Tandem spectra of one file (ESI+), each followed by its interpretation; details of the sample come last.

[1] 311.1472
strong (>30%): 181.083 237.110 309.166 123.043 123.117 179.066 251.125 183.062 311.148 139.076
Best ion formula, uncertain: C14H24NaO6+. Estimated probability 0.79. Retention 10.0 min.
Peak assignments: m/z 311.148 C14H24NaO6+ (precursor); m/z 237.110 C11H18NaO4+ (loss of C3H6O2); m/z 181.083 C8H14NaO3+; m/z 139.076 C8H11O2+; m/z 123.117 C9H15+

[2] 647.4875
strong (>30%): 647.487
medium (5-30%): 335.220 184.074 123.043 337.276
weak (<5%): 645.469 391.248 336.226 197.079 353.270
No annotation. Retention 10.0 min.

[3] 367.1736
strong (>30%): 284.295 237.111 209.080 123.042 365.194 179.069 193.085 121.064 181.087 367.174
Best ion formula, uncertain: C17H28NaO7+. This spectrum alone may not be enough to confirm it. Estimated probability 0.69. Retention 10.1 min.
Peak assignments: m/z 367.174 C17H28NaO7+ (precursor); m/z 237.111 C11H18NaO4+; m/z 209.080 C9H14NaO4+; m/z 193.085 C9H14NaO3+; m/z 181.087 C10H13O3+; m/z 179.069 C8H12NaO3+; m/z 121.064 C6H10NaO+

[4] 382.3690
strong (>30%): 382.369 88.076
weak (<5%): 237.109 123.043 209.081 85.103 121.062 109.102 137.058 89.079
Best ion formula, uncertain: C24H48NO2+. This scan alone may not settle the call. Estimated probability 0.80. Retention 10.1 min.
Peak assignments: m/z 382.369 C24H48NO2+ (precursor); m/z 109.102 C8H13+; m/z 88.076 C4H10NO+; m/z 85.103 C6H13+

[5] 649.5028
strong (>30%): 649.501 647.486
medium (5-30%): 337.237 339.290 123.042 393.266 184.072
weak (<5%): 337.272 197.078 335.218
Best ion formula, uncertain: C37H70NaO7+. Retention 10.2 min.

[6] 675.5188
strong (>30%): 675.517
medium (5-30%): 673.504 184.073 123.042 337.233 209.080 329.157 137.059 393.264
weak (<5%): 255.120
Not annotated. Retention 10.3 min.

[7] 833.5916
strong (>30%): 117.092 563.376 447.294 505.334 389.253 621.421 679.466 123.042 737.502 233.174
Best ion formula, uncertain: C48H83NO8P+. The selected precursor is its M+1 isotope peak. Retention 10.3 min.

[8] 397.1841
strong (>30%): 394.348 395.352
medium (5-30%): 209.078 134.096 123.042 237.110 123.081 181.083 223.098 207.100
The ion is C18H30NaO8+. This scan alone may not settle the call. Some main peaks are unassigned, so the spectrum may be mixed. Retention 10.3 min.

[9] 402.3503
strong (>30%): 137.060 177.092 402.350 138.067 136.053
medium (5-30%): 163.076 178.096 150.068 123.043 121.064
Fragments with one fitting formula: 138.067 C6H8N3O+. Retention 10.5 min.

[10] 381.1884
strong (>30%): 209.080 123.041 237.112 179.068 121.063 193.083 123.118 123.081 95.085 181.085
Fragments with one fitting formula: 123.118 C9H15+, 123.081 C8H11O+. Retention 10.5 min.

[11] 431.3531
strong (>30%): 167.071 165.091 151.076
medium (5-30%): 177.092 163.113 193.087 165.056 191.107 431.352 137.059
Best ion formula, uncertain: C28H47O3+. This scan alone may not settle the call. Estimated probability 0.78. Retention 10.5 min.
Peak assignments: m/z 431.352 C28H47O3+ (precursor); m/z 193.087 C11H13O3+; m/z 191.107 C12H15O2+; m/z 177.092 C11H13O2+; m/z 167.071 C9H11O3+; m/z 165.091 C10H13O2+; m/z 165.056 C9H9O3+; m/z 163.113 C11H15O+; m/z 151.076 C9H11O2+; m/z 137.059 C8H9O2+

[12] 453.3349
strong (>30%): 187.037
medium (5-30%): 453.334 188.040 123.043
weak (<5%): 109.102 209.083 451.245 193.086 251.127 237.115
Best ion formula, uncertain: C28H46NaO3+. This ion alone may not settle the call. Estimated probability 0.78. Retention 10.6 min.
Peak assignments: m/z 453.334 C28H46NaO3+ (precursor); m/z 187.037 C9H8NaO3+

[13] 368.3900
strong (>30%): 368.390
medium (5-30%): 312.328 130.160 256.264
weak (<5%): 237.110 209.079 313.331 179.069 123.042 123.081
The ion is C24H50NO+. This scan alone may not settle the call. Estimated probability 0.94. Retention 10.6 min.
Peak assignments: m/z 368.390 C24H50NO+ (precursor); m/z 312.328 C20H42NO+ (loss of C4H8); m/z 256.264 C16H34NO+; m/z 130.160 C8H20N+

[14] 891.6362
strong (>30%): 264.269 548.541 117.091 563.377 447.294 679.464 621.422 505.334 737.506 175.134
Fragments with one fitting formula: 117.091 C6H13O2+. Retention 10.6 min.

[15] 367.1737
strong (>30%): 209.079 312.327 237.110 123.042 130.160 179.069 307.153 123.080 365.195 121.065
Best ion formula, uncertain: C17H28NaO7+. Estimated probability 0.50. Retention 10.6 min.
Peak assignments: m/z 307.153 C15H24NaO5+ (loss of C2H4O2); m/z 209.079 C9H14NaO4+; m/z 179.069 C8H12NaO3+; m/z 123.080 C8H11O+; m/z 121.065 C8H9O+

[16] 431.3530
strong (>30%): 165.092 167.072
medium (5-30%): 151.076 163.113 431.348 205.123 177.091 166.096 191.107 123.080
Best ion formula, uncertain: C28H47O3+. This scan alone may not settle the call. Estimated probability 0.70. Retention 10.6 min.
Peak assignments: m/z 205.123 C13H17O2+; m/z 191.107 C12H15O2+; m/z 177.091 C11H13O2+; m/z 167.072 C9H11O3+; m/z 165.092 C10H13O2+; m/z 163.113 C11H15O+; m/z 151.076 C9H11O2+; m/z 123.080 C8H11O+
Structure candidates for C28H46O3 [M+H]+, most likely first: CC1=C(C)C2=C(CCC(C)(CCCC(C)CCCC(C)CCCC(C)C)O2)C(=O)C1=O 0.07; CC(=CCC1=C(O)C(C)=C(C)C(=O)C1=O)CCCC(C)CCCC(C)CCCC(C)C 0.04; Cc1c(O)cc2c(c1C)OC(C)(CCCC(C)CCCC(C)CCCC(C)C)CC2=O 0.03; none of these 0.86

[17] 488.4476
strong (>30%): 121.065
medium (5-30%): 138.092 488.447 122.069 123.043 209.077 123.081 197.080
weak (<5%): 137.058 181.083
Tentative formulas, best first: C32H58NO2+ (44% of fragment height). The first would be C32H57NO2 as [M+H]+. Under C32H58NO2+: peaks explained: 138.092 C8H12NO+, 123.081 C8H11O+, 121.065 C8H9O+. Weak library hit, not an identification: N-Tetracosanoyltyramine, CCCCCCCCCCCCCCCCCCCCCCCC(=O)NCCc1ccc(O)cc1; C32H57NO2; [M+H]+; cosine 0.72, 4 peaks. Retention 10.7 min.

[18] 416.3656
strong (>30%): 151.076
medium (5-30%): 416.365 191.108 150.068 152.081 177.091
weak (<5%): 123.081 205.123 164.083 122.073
Tentative formulas, best first: C24H51NO2P+ (74% of fragment height). Retention 10.7 min.

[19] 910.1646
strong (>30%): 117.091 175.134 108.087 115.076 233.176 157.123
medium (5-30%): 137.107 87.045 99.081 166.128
Fragments with one fitting formula: 157.123 C9H17O2+, 117.091 C6H13O2+, 115.076 C6H11O2+, 99.081 C6H11O+, 87.045 C4H7O2+. Retention 10.9 min.

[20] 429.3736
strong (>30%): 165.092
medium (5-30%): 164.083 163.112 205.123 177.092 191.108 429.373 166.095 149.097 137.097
Likely formula C29H48O2 ([M+H]+, ion C29H49O2+). Estimated probability 0.73. Retention 10.9 min.
Peak assignments: m/z 429.373 C29H49O2+ (precursor); m/z 205.123 C13H17O2+; m/z 191.108 C12H15O2+; m/z 177.092 C11H13O2+; m/z 165.092 C10H13O2+; m/z 164.083 C10H12O2+•; m/z 163.112 C11H15O+; m/z 149.097 C10H13O+; m/z 137.097 C9H13O+
Structure candidates for C29H48O2 [M+H]+, most likely first: C=C(C)CCCC(C)CCCC(C)CCCC1(C)CCc2c(C)c(O)c(C)c(C)c2O1 0.30; C=C(C)C(CCC(C)CCCC(C)C)CCC1(C)CCc2c(C)c(O)c(C)c(C)c2O1 0.03; none of these 0.67

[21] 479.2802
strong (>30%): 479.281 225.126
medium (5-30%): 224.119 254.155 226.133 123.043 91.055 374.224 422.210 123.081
Fragments with one fitting formula: 91.055 C7H7+. Retention 11.0 min.

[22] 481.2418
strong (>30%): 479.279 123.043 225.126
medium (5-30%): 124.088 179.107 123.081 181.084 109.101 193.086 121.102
Fragments with one fitting formula: 124.088 C6H10N3+, 123.081 C8H11O+. Retention 11.2 min.

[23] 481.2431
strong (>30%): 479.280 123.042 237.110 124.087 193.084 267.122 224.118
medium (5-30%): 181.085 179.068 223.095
No annotation. Retention 11.3 min.

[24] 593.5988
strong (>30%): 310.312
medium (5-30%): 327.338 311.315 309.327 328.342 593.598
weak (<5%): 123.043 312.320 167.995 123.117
Likely CCCCCCCCCCCCCCCCCC(=O)NCCNC(=O)CCCCCCCCCCCCCCCCC or a close isomer (C38H76N2O2, [M+H]+). Class: Fatty Acyls. Estimated probability 0.73. Retention 11.4 min.
Peak assignments: m/z 593.598 C38H77N2O2+ (precursor); m/z 327.338 C20H43N2O+; m/z 310.312 C20H40NO+; m/z 309.327 C20H41N2+
Structure candidates for C38H76N2O2 [M+H]+, most likely first: CCCCCCCCCCCCCCCCCC(=O)NCCNC(=O)CCCCCCCCCCCCCCCCC 0.73; none of these 0.27

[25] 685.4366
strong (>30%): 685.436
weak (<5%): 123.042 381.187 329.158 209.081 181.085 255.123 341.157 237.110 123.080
Best ion formula, uncertain: C42H63NaO4P+. This ion alone may not settle the call. Retention 11.5 min.

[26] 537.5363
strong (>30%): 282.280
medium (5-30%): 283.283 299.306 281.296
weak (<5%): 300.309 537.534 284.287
[M+H]+ of C34H68N2O2; a weak lead is N-[2-(hexadecanoylamino)ethyl]hexadecanamide, CCCCCCCCCCCCCCCC(=O)NCCNC(=O)CCCCCCCCCCCCCCC or something close to it. Estimated probability 0.68. Retention 11.7 min.
Peak assignments: m/z 537.534 C34H69N2O2+ (precursor); m/z 299.306 C18H39N2O+; m/z 282.280 C18H36NO+; m/z 281.296 C18H37N2+
Structure candidates for C34H68N2O2 [M+H]+, most likely first: N-[2-(hexadecanoylamino)ethyl]hexadecanamide, CCCCCCCCCCCCCCCC(=O)NCCNC(=O)CCCCCCCCCCCCCCC 0.68; none of these 0.32

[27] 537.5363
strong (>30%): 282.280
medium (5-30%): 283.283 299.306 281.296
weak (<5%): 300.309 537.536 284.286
[M+H]+ of C34H68N2O2; a weak lead is N-[2-(hexadecanoylamino)ethyl]hexadecanamide, CCCCCCCCCCCCCCCC(=O)NCCNC(=O)CCCCCCCCCCCCCCC or something close to it. Class: Fatty Acyls. Estimated probability 0.68. Retention 11.8 min.
Peak assignments: m/z 537.536 C34H69N2O2+ (precursor); m/z 299.306 C18H39N2O+; m/z 282.280 C18H36NO+; m/z 281.296 C18H37N2+
Structure candidates for C34H68N2O2 [M+H]+, most likely first: N-[2-(hexadecanoylamino)ethyl]hexadecanamide, CCCCCCCCCCCCCCCC(=O)NCCNC(=O)CCCCCCCCCCCCCCC 0.68; none of these 0.32

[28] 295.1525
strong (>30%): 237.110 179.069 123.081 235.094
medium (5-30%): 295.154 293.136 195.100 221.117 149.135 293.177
Best ion formula, uncertain: C14H24NaO5+. This scan alone may not settle the call. Estimated probability 0.78. Retention 11.8 min.
Peak assignments: m/z 295.154 C14H24NaO5+ (precursor); m/z 235.094 C11H16NaO4+ (loss of C3H8O); m/z 221.117 C13H17O3+ (loss of CH7NaO2); m/z 195.100 C9H16NaO3+; m/z 179.069 C8H12NaO3+; m/z 123.081 C8H11O+
Structure candidates for C14H24O5 [M+Na]+, most likely first: 1,2-bis[(4S)-2,2-dimethyl-1,3-dioxolan-4-yl]but-3-en-2-ol, C=CC(O)(CC1COC(C)(C)O1)C1COC(C)(C)O1 0.12; none of these 0.88

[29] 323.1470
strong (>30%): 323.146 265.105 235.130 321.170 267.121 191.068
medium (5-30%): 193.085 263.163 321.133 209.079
Likely formula C15H24O6 ([M+Na]+, ion C15H24NaO6+). This scan alone may not settle the call. Estimated probability 0.83. Retention 12.1 min.
Peak assignments: m/z 323.146 C15H24NaO6+ (precursor); m/z 267.121 C12H20NaO5+ (loss of C3H4O); m/z 265.105 C12H18NaO5+ (loss of C3H6O); m/z 209.079 C9H14NaO4+; m/z 193.085 C9H14NaO3+; m/z 191.068 C9H12NaO3+

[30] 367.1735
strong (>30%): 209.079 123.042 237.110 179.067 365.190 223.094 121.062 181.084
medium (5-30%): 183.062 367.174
Best ion formula, uncertain: C17H28NaO7+. This spectrum alone may not be enough to confirm it. Retention 12.2 min.

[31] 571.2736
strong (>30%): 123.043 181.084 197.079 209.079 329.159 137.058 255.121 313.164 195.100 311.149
Tentative formulas, best first: C26H44NaO12+ (92% of fragment height). Retention 12.3 min.

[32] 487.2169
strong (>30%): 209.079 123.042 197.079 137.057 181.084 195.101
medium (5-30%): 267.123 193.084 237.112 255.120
No annotation. Retention 12.4 min.

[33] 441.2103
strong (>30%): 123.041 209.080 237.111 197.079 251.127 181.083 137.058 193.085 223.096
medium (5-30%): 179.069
Likely formula C20H34O9 ([M+Na]+, ion C20H34NaO9+). This scan alone may not settle the call. Estimated probability 0.81. Retention 12.4 min.
Peak assignments: m/z 251.127 C12H20NaO4+; m/z 237.111 C11H18NaO4+; m/z 223.096 C10H16NaO4+; m/z 209.080 C9H14NaO4+; m/z 197.079 C8H14NaO4+; m/z 193.085 C9H14NaO3+; m/z 179.069 C8H12NaO3+; m/z 137.058 C6H10NaO2+

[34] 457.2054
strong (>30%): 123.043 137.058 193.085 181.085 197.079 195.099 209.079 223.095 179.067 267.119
Likely formula C20H34O10 ([M+Na]+, ion C20H34NaO10+). This scan alone may not settle the call. Estimated probability 0.80. Retention 12.4 min.
Peak assignments: m/z 223.095 C10H16NaO4+; m/z 209.079 C9H14NaO4+; m/z 197.079 C8H14NaO4+; m/z 195.099 C9H16NaO3+; m/z 193.085 C9H14NaO3+; m/z 181.085 C8H14NaO3+; m/z 137.058 C6H10NaO2+

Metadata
Source given for the study: food metagenome
Instrument: maXis
Sample: material: food and beverage; method: C18 RP-UHPLC, Bruker maXis Impact Q-TOF, positive mode LC-MS/MS; extract: ethanol
Title: Global Foodomics dataset 3500
